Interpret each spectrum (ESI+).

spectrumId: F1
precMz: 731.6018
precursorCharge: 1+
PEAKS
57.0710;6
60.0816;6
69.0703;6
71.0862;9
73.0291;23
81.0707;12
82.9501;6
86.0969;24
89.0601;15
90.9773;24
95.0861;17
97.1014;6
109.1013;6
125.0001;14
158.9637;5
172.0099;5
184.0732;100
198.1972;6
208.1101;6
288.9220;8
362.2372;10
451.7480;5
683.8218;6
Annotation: Small ions: 109.1013 C8H13+, 97.1014 C7H13+, 95.0861 C7H11+, 89.0601 C4H9O2+, 86.0969 C5H12N+, 81.0707 C6H9+, 73.0291 C3H5O2+, 71.0862 C5H11+, 69.0703 C5H9+. tR 21.7 min.

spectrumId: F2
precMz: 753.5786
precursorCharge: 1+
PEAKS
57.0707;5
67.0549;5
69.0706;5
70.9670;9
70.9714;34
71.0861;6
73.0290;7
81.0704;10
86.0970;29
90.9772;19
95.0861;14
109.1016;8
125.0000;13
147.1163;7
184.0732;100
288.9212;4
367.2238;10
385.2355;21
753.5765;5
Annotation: Small ions: 109.1016 C8H13+, 95.0861 C7H11+, 86.0970 C5H12N+, 81.0704 C6H9+, 73.0290 C3H5O2+, 71.0861 C5H11+, 69.0706 C5H9+, 67.0549 C5H7+. tR 21.7 min.

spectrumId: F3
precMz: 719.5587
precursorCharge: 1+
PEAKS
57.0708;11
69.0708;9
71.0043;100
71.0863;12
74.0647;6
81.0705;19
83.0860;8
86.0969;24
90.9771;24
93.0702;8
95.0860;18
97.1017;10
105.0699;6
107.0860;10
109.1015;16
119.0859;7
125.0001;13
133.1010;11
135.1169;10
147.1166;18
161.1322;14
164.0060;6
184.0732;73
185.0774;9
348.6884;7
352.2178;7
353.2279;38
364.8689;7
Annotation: Small ions: 119.0859 C9H11+, 109.1015 C8H13+, 107.0860 C8H11+, 105.0699 C8H9+, 97.1017 C7H13+, 95.0860 C7H11+, 93.0702 C7H9+, 86.0969 C5H12N+, 83.0860 C6H11+, 81.0705 C6H9+. tR 21.7 min.

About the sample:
Organism listed for the study: Homo sapiens
MS platform: Q Exactive Plus
Project: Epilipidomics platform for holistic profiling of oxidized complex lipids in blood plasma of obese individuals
